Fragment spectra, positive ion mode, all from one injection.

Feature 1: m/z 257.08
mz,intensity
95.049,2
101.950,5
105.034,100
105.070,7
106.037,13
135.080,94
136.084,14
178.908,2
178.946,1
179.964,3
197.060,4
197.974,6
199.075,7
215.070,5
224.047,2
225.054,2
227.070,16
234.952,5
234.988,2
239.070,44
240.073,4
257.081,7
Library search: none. No confident formula. Low-mass fragments fit 135.080 C9H11O+, 105.070 C8H9+. tR 229 s.

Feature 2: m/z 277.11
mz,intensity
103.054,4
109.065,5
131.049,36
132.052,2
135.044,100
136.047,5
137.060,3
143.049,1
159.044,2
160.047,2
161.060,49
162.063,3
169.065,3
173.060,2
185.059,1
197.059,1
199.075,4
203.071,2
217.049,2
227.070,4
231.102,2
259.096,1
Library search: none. No confident formula. Low-mass fragments fit 109.065 C7H9O+. tR 230 s.

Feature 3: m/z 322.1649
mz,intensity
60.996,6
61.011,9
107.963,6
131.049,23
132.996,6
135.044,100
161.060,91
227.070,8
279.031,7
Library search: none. No confident formula. tR 230 s.

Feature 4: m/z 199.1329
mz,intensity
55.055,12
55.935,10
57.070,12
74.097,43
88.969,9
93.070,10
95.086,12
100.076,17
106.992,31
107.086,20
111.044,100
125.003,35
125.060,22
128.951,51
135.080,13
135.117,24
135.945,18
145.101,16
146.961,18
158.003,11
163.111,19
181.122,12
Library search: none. No confident formula. Low-mass fragments fit 125.060 C7H9O2+, 111.044 C6H7O2+, 107.086 C8H11+, 95.086 C7H11+, 93.070 C7H9+, 74.097 C4H12N+, 57.070 C4H9+, 55.055 C4H7+. tR 233 s.

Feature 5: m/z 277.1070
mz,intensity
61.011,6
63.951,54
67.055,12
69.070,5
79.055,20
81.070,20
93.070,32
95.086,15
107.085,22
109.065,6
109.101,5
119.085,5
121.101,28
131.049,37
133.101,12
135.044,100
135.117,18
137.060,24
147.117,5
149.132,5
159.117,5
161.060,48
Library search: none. No confident formula. Low-mass fragments fit 147.117 C11H15+, 131.049 C9H7O+, 119.085 C9H11+, 109.065 C7H9O+, 107.085 C8H11+, 95.086 C7H11+, 93.070 C7H9+, 81.070 C6H9+, 79.055 C6H7+, 69.070 C5H9+, 67.055 C5H7+. tR 233 s.

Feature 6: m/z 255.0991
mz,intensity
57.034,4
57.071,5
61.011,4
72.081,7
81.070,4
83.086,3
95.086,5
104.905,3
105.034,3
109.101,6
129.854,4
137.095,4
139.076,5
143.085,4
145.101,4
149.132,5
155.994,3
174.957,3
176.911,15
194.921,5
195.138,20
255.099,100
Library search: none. No confident formula. Low-mass fragments fit 145.101 C11H13+, 139.076 C8H11O2+, 109.101 C8H13+, 95.086 C7H11+, 83.086 C6H11+, 81.070 C6H9+, 72.081 C4H10N+. tR 241 s.

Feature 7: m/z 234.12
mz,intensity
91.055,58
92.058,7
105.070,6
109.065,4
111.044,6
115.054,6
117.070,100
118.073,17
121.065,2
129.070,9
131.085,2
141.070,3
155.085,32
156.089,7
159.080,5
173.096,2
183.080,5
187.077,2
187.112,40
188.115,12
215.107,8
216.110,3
[M+H]+ of C14H16O3; best candidate, uncertain: Dihydrokavain, COC1=CC(=O)OC(CCc2ccccc2)C1. What was isolated is the M+1 isotope of that ion. tR 242 s.

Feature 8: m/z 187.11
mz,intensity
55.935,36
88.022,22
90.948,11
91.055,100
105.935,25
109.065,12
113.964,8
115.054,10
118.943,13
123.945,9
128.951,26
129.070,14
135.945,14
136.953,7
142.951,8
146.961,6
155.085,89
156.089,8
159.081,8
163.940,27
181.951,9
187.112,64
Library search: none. No confident formula. Low-mass fragments fit 155.085 C12H11+, 129.070 C10H9+, 115.054 C9H7+, 109.065 C7H9O+, 91.055 C7H7+. Commonly read as 91.055 (benzyl or tropylium), though other structures fit. tR 242 s.

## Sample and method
Organism or sample type: Euphorbiaceae
MS platform: Q-Exactive Plus
Preparation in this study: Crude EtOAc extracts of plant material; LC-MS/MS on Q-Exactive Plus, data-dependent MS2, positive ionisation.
Material: plant crude extract
Setting: New Caledonia
Extract: ethyl acetate
Method: Q-Exactive Plus, ddMS2, positive mode
Project: New Caledonian Euphorbiaceae part2
Repository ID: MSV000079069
